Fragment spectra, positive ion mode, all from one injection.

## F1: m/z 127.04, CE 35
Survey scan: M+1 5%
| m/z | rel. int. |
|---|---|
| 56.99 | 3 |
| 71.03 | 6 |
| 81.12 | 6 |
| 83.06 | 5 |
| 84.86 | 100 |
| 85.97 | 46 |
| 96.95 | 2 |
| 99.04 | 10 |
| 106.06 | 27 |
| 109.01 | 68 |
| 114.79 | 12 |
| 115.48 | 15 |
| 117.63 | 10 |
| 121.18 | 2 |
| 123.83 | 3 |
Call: Ion formula probably C6H7O3+. This spectrum alone may not be enough to confirm it. RT = 1038 s

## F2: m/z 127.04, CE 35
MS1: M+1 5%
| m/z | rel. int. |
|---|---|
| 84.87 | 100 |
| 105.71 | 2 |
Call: Ion formula probably C6H7O3+. This spectrum alone may not be enough to confirm it. RT = 1043 s

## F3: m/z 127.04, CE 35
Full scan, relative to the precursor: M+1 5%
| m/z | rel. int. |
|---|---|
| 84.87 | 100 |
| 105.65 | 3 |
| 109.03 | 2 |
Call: Ion formula probably C6H7O3+. This spectrum alone may not be enough to confirm it. RT = 1045 s

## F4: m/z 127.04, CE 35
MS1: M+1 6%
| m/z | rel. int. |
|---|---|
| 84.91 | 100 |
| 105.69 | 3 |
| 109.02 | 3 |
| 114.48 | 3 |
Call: Ion formula probably C6H7O3+. This spectrum alone may not be enough to confirm it. RT = 1047 s

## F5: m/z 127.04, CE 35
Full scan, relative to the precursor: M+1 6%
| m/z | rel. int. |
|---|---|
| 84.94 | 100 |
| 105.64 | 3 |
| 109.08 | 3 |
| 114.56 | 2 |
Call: Ion formula probably C6H7O3+. This spectrum alone may not be enough to confirm it. RT = 1050 s

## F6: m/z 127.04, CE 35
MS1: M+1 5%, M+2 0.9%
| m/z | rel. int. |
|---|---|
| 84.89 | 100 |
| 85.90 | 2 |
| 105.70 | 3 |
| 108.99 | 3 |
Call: Ion formula probably C6H7O3+. This spectrum alone may not be enough to confirm it. RT = 1052 s

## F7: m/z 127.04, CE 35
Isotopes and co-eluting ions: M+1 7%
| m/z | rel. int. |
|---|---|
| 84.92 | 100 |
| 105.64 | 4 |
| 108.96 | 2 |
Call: Ion formula probably C6H7O3+. This spectrum alone may not be enough to confirm it. RT = 1054 s

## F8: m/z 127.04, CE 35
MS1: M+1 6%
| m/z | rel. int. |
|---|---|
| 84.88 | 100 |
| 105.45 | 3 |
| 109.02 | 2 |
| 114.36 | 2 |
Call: Ion formula probably C6H7O3+. This spectrum alone may not be enough to confirm it. RT = 1057 s

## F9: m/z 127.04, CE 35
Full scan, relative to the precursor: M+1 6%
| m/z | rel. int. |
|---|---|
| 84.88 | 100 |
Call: Ion formula probably C6H7O3+. This spectrum alone may not be enough to confirm it. RT = 1059 s

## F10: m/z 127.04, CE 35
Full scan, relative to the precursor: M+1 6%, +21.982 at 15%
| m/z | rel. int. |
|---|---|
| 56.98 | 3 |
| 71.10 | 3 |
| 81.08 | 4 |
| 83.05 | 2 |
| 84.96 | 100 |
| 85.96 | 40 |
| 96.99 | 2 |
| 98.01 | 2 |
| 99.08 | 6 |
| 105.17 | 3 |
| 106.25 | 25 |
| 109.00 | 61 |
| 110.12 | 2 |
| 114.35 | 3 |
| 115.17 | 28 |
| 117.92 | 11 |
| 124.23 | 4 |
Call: Ion formula probably C6H7O3+. This spectrum alone may not be enough to confirm it. RT = 1062 s

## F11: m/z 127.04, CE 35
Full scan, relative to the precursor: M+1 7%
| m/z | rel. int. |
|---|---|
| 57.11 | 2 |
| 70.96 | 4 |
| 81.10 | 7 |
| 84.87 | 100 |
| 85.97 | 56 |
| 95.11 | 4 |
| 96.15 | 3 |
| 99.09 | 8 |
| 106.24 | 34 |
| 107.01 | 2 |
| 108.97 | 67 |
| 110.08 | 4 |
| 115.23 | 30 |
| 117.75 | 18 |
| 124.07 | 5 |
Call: Ion formula probably C6H7O3+. This spectrum alone may not be enough to confirm it. RT = 1067 s

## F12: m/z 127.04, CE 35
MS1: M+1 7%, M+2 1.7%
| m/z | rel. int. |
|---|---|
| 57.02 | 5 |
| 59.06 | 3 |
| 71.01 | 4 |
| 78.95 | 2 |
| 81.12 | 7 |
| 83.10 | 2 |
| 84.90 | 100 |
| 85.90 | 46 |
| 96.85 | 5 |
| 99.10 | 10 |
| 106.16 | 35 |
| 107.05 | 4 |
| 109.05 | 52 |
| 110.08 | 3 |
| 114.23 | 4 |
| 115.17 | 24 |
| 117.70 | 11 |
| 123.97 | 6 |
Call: Ion formula probably C6H7O3+. This spectrum alone may not be enough to confirm it. RT = 1069 s

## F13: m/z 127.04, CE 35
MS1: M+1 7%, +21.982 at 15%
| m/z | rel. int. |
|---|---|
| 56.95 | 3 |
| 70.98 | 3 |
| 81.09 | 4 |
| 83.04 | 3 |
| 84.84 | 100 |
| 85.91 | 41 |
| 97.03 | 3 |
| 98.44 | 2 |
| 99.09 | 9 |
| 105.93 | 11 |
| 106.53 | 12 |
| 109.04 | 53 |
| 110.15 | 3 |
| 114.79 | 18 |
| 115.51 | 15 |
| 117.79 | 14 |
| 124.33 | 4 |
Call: Ion formula probably C6H7O3+. This spectrum alone may not be enough to confirm it. RT = 1071 s

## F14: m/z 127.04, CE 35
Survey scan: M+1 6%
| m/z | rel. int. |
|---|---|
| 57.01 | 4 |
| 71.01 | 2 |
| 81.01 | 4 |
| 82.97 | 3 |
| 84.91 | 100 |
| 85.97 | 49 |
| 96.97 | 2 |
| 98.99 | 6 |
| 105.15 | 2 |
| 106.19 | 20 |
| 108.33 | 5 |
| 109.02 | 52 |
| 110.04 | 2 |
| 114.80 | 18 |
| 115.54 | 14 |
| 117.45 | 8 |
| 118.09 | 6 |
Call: Ion formula probably C6H7O3+. This spectrum alone may not be enough to confirm it. RT = 1074 s

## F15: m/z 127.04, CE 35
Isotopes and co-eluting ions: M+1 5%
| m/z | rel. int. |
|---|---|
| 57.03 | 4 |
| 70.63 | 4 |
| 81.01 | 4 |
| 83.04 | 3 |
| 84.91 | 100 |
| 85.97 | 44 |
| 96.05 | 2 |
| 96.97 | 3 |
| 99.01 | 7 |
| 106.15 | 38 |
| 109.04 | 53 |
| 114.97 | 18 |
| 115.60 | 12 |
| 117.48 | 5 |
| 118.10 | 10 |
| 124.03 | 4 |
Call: Ion formula probably C6H7O3+. This spectrum alone may not be enough to confirm it. RT = 1076 s

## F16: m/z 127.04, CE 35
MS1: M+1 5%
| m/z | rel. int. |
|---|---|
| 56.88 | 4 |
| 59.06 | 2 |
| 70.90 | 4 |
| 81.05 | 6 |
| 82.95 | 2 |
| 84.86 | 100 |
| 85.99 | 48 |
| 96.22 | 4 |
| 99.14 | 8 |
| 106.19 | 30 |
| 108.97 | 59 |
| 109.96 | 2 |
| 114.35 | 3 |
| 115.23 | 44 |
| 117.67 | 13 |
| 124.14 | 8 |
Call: Ion formula probably C6H7O3+. This spectrum alone may not be enough to confirm it. RT = 1078 s

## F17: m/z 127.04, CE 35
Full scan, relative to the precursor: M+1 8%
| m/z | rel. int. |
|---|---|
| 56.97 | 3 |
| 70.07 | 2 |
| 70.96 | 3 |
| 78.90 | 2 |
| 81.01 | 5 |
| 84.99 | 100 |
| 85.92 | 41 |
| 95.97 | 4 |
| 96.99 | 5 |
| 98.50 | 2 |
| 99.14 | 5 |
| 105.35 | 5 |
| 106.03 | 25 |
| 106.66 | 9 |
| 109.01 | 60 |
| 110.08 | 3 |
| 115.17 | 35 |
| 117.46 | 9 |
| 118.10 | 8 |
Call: Ion formula probably C6H7O3+. This spectrum alone may not be enough to confirm it. RT = 1081 s

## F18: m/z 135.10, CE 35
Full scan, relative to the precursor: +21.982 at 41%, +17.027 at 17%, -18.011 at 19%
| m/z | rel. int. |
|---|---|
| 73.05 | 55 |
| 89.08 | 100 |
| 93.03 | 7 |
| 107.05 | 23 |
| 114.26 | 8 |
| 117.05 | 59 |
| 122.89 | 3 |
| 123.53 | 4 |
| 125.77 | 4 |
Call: Ion formula probably C6H15O3+. This spectrum alone may not be enough to confirm it. RT = 1084 s

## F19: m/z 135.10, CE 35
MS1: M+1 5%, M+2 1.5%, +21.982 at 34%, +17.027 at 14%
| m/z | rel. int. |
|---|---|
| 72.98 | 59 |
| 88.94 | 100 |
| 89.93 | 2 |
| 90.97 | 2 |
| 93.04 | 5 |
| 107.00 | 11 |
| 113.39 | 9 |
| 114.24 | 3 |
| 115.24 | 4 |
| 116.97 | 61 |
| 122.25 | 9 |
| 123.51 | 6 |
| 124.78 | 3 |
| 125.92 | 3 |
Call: Ion formula probably C6H15O3+. This spectrum alone may not be enough to confirm it. RT = 1085 s

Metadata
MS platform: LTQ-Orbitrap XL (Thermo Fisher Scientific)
Sample: a blank or control run
Project: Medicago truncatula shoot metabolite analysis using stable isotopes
